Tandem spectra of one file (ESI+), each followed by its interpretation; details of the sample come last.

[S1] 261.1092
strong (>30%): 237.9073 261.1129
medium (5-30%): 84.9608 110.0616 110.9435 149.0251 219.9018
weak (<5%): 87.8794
Reads as inorganic or metal-containing ion. This scan alone may not settle the call. tR 8.7 min.

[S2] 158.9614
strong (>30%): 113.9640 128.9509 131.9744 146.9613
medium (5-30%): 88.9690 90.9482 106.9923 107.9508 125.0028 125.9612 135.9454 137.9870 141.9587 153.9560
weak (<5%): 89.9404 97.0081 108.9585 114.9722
Reads as inorganic or metal-containing ion. tR 8.7 min.

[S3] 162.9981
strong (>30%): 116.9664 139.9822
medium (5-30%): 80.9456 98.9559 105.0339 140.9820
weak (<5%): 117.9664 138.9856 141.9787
Reads as inorganic or metal-containing ion. tR 8.7 min.

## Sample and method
Listed for the study as a whole: Homo sapiens, environmental samples
Instrument: Orbitrap (Q-Exactive)
Preparation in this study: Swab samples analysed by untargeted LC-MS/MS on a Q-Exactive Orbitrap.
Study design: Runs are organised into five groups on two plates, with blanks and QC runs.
This injection: material: swab
Repository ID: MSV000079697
